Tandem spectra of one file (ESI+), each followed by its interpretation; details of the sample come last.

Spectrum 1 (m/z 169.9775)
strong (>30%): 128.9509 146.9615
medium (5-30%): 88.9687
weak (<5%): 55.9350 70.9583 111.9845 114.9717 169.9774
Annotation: Likely inorganic or metal-containing ion. (p = 0.80). RT 595 s.

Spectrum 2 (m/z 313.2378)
strong (>30%): 81.0702 [C6H9+] 93.0701 [C7H9+] 95.0857 [C7H11+] 107.0857 [C8H11+] 113.0962 [C7H13O+] 277.2171 [C18H29O2+ (loss of 2 H2O)]
medium (5-30%): 67.0547 [C5H7+] 69.0703 [C5H9+] 79.0545 [C6H7+] 109.1012 [C8H13+] 121.1014 [C9H13+] 135.1168 [C10H15+] 147.1171 [C11H15+] 149.1326 [C11H17+]
Annotation: Tentatively the lipid FA 18:1;O3 (C18H34O5, [M+H-H2O]+). (p = 0.51). RT 595 s.

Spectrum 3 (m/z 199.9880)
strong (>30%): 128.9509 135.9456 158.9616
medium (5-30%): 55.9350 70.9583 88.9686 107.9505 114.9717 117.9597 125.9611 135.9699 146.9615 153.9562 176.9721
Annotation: Likely inorganic or metal-containing ion. (p = 0.80). RT 590 s.

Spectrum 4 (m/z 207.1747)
strong (>30%): 115.9642 189.1640 [C14H21+ (loss of H2O)] 207.1746 [C14H23O+ (precursor)]
medium (5-30%): 81.0701 [C6H9+] 95.0857 [C7H11+] 107.0857 [C8H11+] 109.1014 [C8H13+ (loss of C6H10O)] 119.0857 [C9H11+ (loss of C5H12O)] 123.1169 [C9H15+ (loss of C5H8O)] 133.1013 [C10H13+ (loss of C4H10O)] 133.9747 147.1169 [C11H15+ (loss of C3H8O)] 165.9907 184.0016
Annotation: Ion C14H23O+, likely [M+H]+ of C14H22O; structure open. (p = 0.88). RT 593 s.

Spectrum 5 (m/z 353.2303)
strong (>30%): 265.1780 [C14H26NaO3+ (loss of C4H8O2)] 353.2306 [C18H34NaO5+ (precursor)]
medium (5-30%): 123.0421 [C5H8NaO2+] 125.0212 [C4H6NaO3+] 139.0366 [C5H8NaO3+] 153.0528 [C6H10NaO3+] 195.0992 [C9H16NaO3+] 209.1159 [C10H18NaO3+] 209.1513 [C11H22NaO2+] 249.1838 [C14H26NaO2+] 265.1470 279.1951 [C17H27O3+ (loss of CH7NaO2)] 293.2094 [C16H30NaO3+ (loss of C2H4O2)] 335.2219
Annotation: Best ion formula, uncertain: C18H34NaO5+. Another ion of the same compound would help confirm this. (p = 0.83). RT 598 s.

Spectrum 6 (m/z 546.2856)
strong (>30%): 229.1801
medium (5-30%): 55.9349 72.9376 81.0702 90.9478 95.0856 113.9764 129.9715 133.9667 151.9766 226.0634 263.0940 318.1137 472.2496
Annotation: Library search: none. No formula scored well. Low-mass fragments fit 95.0856 C7H11+, 81.0702 C6H9+. RT 589 s.

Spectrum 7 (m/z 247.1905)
strong (>30%): 57.0705 [C4H9+] 71.0859 [C5H11+] 81.0701 [C6H9+] 85.1014 [C6H13+] 95.0857 [C7H11+] 155.1432 [C10H19O+ (loss of C3H8O3)] 229.1802 [C13H25O3+ (loss of H2O)]
medium (5-30%): 57.0341 [C3H5O+] 67.0547 [C5H7+] 69.0704 [C5H9+] 89.0600 [C4H9O2+] 135.1169 [C10H15+] 137.1326 [C10H17+] 173.1537 [C10H21O2+ (loss of C3H6O2)]
Annotation: Likely the lipid MG 10:0 (C13H26O4, [M+H]+). (p = 0.85). RT 603 s.

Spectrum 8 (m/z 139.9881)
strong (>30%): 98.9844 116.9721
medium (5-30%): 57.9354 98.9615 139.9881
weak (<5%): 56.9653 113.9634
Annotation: Likely inorganic or metal-containing ion. (p = 0.80). RT 594 s.

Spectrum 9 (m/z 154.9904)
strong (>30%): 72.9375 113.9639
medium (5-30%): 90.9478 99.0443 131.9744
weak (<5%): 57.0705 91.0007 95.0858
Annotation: Likely inorganic or metal-containing ion. (p = 0.80). RT 592 s.

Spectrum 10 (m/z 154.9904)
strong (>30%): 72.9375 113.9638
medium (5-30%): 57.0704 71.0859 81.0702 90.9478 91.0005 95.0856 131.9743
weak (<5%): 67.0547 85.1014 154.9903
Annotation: Likely inorganic or metal-containing ion. (p = 0.80). RT 597 s.

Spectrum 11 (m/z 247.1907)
strong (>30%): 57.0705 [C4H9+] 71.0859 [C5H11+] 81.0702 [C6H9+] 85.1014 [C6H13+] 95.0857 [C7H11+] 155.1432 [C10H19O+ (loss of C3H8O3)] 229.1802 [C13H25O3+ (loss of H2O)]
medium (5-30%): 57.0341 [C3H5O+] 67.0547 [C5H7+] 69.0703 [C5H9+] 89.0598 [C4H9O2+] 137.1327 [C10H17+] 173.1539 [C10H21O2+ (loss of C3H6O2)]
weak (<5%): 103.0755 [C5H11O2+]
Annotation: Likely the lipid MG 10:0 (C13H26O4, [M+H]+). (p = 0.85). RT 598 s.

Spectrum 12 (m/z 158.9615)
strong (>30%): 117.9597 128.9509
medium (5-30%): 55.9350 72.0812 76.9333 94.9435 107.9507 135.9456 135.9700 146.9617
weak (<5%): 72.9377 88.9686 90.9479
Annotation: Likely inorganic or metal-containing ion. (p = 0.80). RT 593 s.

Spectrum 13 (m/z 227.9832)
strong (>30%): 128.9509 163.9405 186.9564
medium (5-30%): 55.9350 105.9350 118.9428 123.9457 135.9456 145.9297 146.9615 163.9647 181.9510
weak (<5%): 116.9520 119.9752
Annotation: Likely inorganic or metal-containing ion. (p = 0.80). RT 593 s.

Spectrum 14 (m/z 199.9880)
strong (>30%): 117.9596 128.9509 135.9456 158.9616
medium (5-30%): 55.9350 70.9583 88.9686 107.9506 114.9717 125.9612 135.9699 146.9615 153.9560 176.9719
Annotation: Likely inorganic or metal-containing ion. (p = 0.80). RT 596 s.

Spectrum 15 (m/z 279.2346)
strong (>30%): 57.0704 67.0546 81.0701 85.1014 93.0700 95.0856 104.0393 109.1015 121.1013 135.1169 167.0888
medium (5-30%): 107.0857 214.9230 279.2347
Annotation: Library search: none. No formula scored well. Low-mass fragments fit 67.0546 C5H7+, 57.0704 C4H9+. RT 588 s.

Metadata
Acquired on: Q Exactive
Sample metadata: method: reverse phase C18, positive ESI, Q Exactive; material: Cheese; extract: methanol-water 1:1
Dataset: Burger ingredients common human diet
Keywords: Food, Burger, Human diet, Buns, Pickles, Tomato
